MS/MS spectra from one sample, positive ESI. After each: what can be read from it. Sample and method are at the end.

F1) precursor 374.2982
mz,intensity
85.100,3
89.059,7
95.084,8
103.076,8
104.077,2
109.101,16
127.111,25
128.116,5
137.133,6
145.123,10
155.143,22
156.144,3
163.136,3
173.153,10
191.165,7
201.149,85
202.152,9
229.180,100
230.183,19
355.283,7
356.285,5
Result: Fragments with one fitting formula: 155.143 C10H19O+, 145.123 C8H17O2+, 137.133 C10H17+, 109.101 C8H13+, 103.076 C5H11O2+, 89.059 C4H9O2+. RT 448 s.

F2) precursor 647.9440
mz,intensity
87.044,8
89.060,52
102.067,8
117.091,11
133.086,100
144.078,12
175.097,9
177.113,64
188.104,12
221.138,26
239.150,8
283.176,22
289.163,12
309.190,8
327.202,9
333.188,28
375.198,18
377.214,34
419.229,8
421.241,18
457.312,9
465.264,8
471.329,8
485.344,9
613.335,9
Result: Fragments with one fitting formula: 133.086 C6H13O3+, 89.060 C4H9O2+, 87.044 C4H7O2+. Commonly read as 133.086 (polyethylene glycol unit), 89.060 (polyethylene glycol unit), though other structures fit. RT 451 s.

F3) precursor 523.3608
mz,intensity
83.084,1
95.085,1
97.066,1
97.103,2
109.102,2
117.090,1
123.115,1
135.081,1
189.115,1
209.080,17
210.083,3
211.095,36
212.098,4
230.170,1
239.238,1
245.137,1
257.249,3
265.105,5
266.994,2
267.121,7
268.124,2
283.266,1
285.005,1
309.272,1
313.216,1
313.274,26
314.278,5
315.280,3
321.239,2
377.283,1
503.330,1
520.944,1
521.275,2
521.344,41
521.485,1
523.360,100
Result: Ion formula C28H52NaO7+; adduct and structure open. Likely class: Glycerolipids. RT 460 s.
Annotated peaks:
523.360 C28H52NaO7+ (precursor)
313.274 C19H37O3+
265.105 C12H18NaO5+
257.249 C16H33O2+
211.095 C9H16NaO4+
109.102 C8H13+

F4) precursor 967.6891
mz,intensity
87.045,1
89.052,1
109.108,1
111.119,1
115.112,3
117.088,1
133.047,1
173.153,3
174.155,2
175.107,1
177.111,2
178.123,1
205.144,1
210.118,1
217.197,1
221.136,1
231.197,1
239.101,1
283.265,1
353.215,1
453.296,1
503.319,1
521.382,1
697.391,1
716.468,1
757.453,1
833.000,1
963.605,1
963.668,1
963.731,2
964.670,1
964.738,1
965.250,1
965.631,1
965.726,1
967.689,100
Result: Fragments with one fitting formula: 115.112 C7H15O+, 87.045 C4H7O2+. RT 470 s.

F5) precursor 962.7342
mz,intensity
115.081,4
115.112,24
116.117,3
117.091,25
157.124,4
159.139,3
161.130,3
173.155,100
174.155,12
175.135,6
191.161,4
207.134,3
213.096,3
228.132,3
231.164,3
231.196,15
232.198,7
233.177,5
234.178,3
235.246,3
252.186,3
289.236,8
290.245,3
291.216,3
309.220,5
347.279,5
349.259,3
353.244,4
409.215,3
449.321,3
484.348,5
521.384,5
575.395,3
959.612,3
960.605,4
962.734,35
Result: Tentative composition C49H104NO16+. RT 470 s.
Candidates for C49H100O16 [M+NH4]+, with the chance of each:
CCCCOCC(C)OCC(C)OCC(C)OCC(C)OCC(C)OCC(C)OCC(C)OCC(C)OCC(C)OCC(C)OCC(C)OCC(C)OCC(C)OCC(C)OCC(C)O (in silico) 0.13
other 0.87
Annotated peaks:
962.734 C49H104NO16+ (precursor)
484.348 C23H50NO9+
347.279 C19H39O5+
309.220 C22H29O+
289.236 C16H33O4+
231.196 C13H27O3+
173.155 C10H21O2+
117.091 C6H13O2+
115.112 C7H15O+

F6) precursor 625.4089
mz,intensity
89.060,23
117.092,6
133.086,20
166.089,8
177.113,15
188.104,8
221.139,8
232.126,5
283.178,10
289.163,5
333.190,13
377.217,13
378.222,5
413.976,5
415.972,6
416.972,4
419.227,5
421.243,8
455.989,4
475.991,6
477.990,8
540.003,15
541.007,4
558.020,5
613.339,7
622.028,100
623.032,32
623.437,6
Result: Fragments with one fitting formula: 133.086 C6H13O3+, 89.060 C4H9O2+. Commonly read as 133.086 (polyethylene glycol unit), 89.060 (polyethylene glycol unit), though other structures fit. RT 472 s.

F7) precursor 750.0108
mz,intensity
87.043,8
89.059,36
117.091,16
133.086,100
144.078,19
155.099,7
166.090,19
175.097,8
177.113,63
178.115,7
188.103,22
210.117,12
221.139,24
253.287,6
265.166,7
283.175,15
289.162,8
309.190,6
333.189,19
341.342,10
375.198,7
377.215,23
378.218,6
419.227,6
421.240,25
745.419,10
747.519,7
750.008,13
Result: Fragments with one fitting formula: 133.086 C6H13O3+, 117.091 C6H13O2+, 89.059 C4H9O2+, 87.043 C4H7O2+. Commonly read as 133.086 (polyethylene glycol unit), 89.059 (polyethylene glycol unit), though other structures fit. RT 480 s.

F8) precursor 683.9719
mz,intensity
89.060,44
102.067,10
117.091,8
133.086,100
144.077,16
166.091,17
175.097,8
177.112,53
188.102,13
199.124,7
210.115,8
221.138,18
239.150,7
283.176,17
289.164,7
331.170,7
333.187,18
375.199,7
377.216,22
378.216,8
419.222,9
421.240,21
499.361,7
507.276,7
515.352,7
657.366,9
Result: Fragments with one fitting formula: 117.091 C6H13O2+, 89.060 C4H9O2+. Commonly read as 89.060 (polyethylene glycol unit), though other structures fit. RT 484 s.

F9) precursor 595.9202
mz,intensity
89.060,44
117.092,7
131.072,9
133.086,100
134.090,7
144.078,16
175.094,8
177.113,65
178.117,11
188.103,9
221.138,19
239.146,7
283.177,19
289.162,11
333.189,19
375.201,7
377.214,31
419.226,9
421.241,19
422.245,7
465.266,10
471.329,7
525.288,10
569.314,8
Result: Fragments with one fitting formula: 133.086 C6H13O3+, 117.092 C6H13O2+, 89.060 C4H9O2+. Commonly read as 133.086 (polyethylene glycol unit), 89.060 (polyethylene glycol unit), though other structures fit. RT 489 s.

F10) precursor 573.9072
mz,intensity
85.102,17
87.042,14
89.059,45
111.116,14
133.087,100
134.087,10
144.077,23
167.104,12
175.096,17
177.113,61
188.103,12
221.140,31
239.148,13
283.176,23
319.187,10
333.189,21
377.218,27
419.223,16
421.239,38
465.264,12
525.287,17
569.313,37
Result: Fragments with one fitting formula: 133.087 C6H13O3+, 111.116 C8H15+, 89.059 C4H9O2+, 85.102 C6H13+. Commonly read as 133.087 (polyethylene glycol unit), 89.059 (polyethylene glycol unit), though other structures fit. RT 491 s.

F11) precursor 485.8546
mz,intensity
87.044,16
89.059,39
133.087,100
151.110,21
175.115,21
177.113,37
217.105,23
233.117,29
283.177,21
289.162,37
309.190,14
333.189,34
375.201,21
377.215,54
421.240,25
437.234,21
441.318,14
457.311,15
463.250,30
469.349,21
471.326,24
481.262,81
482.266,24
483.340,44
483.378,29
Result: Fragments with one fitting formula: 133.087 C6H13O3+, 89.059 C4H9O2+, 87.044 C4H7O2+. Commonly read as 133.087 (polyethylene glycol unit), 89.059 (polyethylene glycol unit), though other structures fit. RT 494 s.

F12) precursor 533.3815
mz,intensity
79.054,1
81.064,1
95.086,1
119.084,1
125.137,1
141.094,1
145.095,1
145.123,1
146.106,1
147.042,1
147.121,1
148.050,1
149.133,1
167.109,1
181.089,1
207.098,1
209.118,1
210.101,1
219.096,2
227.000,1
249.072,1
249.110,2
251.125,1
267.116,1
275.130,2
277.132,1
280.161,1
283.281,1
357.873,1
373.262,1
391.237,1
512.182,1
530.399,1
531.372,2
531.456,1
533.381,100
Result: Ion formula C30H54NaO6+; adduct and structure open. This ion alone may not settle the call. RT 505 s.

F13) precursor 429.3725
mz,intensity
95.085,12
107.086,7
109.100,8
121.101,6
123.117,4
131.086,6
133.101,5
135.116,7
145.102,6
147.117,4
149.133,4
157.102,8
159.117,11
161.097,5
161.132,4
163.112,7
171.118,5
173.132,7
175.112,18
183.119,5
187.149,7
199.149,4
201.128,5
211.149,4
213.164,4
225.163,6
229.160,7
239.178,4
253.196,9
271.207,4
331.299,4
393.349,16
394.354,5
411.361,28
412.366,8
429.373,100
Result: Tentatively CCC(CCC(C)C1CCC2C3C(=O)C=C4CC(O)CCC4(C)C3CCC12C)C(C)C or a related isomer (C29H48O2, [M+H]+). Likely class: Steroids and steroid derivatives. RT 510 s.
Candidates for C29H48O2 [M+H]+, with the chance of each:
CCC(CCC(C)C1CCC2C3C(=O)C=C4CC(O)CCC4(C)C3CCC12C)C(C)C 0.24
6alpha-hydroxystigmast-4-en-3-one, CCC(CCC(C)C1CCC2C3CC(O)C4=CC(=O)CCC4(C)C3CCC12C)C(C)C 0.10
CCC(CCC(C)C1CCC2C3C(C=O)=C4CC(O)CCC4(C)C3CCC12C)C(C)C 0.05
other 0.61
Annotated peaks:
429.373 C29H49O2+ (precursor)
411.361 C29H47O+ loss of H2O
331.299 C23H39O+ loss of C6H10O
271.207 C19H27O+ loss of C10H22O
229.160 C16H21O+
225.163 C17H21+
213.164 C16H21+
211.149 C16H19+
201.128 C14H17O+
199.149 C15H19+
187.149 C14H19+
175.112 C12H15O+
173.132 C13H17+
171.118 C13H15+
163.112 C11H15O+
161.132 C12H17+
161.097 C11H13O+
159.117 C12H15+
157.102 C12H13+
149.133 C11H17+
147.117 C11H15+
145.102 C11H13+
135.116 C10H15+
133.101 C10H13+
131.086 C10H11+
123.117 C9H15+
121.101 C9H13+
109.100 C8H13+
107.086 C8H11+
95.085 C7H11+

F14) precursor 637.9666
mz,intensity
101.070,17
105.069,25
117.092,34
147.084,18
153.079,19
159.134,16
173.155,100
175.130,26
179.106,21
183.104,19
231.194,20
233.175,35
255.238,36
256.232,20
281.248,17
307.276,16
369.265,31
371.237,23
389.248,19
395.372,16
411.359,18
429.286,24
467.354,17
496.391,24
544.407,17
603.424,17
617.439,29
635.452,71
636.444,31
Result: Fragments with one fitting formula: 117.092 C6H13O2+, 101.070 C4H9N2O+. RT 516 s.

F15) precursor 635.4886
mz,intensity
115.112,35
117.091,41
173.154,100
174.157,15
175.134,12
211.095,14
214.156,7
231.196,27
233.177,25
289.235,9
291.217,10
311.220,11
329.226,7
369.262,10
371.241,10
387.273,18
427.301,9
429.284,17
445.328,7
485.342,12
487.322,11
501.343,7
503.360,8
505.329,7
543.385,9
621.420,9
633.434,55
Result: Tentative composition C38H67O7+. A better scan would help confirm this. RT 520 s.
Annotated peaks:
429.284 C23H41O7+
387.273 C21H39O6+
371.241 C20H35O6+
369.262 C21H37O5+
329.226 C25H29+
311.220 C18H31O4+
291.217 C15H31O5+
231.196 C13H27O3+
173.154 C10H21O2+
117.091 C6H13O2+
115.112 C7H15O+

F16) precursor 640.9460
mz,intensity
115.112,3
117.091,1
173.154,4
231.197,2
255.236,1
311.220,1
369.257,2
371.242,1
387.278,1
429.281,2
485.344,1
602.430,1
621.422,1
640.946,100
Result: Fragments with one fitting formula: 173.154 C10H21O2+, 115.112 C7H15O+. RT 521 s.

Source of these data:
Sample origin: Homo sapiens
MS platform: maXis
Clinical group: transplant recipients, chronic illness
Method: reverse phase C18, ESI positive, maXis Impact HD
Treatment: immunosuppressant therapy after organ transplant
Side: Left
Material: face skin swab
Time: lab visit
Extract: methanol 100%
Study: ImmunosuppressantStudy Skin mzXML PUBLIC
